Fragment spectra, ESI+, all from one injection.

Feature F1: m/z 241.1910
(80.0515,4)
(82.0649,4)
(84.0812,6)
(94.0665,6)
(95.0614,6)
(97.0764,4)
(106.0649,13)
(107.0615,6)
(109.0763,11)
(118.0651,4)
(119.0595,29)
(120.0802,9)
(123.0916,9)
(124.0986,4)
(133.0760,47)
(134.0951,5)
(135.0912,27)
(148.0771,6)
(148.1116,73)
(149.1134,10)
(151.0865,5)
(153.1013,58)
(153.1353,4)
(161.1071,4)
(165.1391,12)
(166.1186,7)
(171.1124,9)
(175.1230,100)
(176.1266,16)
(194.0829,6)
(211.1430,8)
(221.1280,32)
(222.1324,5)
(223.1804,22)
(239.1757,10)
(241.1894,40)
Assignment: Mass differences fit H2O to 223.1804. Assigned ions: 175.1230 C11H15N2+, 153.1013 C8H13N2O+, 148.1116 C10H14N+, 119.0595 C7H7N2+. C13H25N2O2+; most likely C13H24N2O2 as [M+H]+. No structure assigned. (p = 0.77). Retention 151 s.

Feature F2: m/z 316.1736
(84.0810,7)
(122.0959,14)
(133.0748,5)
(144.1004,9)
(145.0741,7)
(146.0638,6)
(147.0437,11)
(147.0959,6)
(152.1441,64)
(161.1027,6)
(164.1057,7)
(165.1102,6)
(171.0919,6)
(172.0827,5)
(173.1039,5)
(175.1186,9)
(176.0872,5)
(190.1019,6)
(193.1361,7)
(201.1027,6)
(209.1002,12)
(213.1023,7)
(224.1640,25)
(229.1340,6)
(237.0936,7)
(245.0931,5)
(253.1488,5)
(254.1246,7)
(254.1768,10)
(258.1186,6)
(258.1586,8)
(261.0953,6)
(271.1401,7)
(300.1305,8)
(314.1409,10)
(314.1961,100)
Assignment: Fragments with one fitting formula: 152.1441 C10H18N+, 84.0810 C5H10N+. No confident formula. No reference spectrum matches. Retention 156 s.

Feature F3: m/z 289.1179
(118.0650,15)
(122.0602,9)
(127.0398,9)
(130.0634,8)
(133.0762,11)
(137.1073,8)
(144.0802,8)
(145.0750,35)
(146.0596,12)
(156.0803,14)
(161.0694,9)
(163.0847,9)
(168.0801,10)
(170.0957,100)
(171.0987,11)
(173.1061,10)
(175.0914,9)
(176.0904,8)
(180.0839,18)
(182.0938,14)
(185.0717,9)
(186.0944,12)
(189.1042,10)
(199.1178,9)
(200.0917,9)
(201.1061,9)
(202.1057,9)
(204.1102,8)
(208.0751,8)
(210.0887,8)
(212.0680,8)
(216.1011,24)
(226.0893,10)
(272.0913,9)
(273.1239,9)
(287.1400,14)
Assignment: Fragment formulas: 216.1011 C13H14NO2+, 170.0957 C12H12N+, 156.0803 C11H10N+, 146.0596 C9H8NO+, 145.0750 C9H9N2+, 118.0650 C8H8N+. C15H17N2O4+; most likely C15H16N2O4 as [M+H]+. No structure assigned. (p = 0.83). Retention 147 s.

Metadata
Source: Solanum tuberosum
MS platform: maXis
Study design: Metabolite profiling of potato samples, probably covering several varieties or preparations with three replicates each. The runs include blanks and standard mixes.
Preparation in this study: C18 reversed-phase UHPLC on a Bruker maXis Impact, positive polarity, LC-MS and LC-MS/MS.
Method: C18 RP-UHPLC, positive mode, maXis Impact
Study: Food potato 2018
Tags: Food, potato
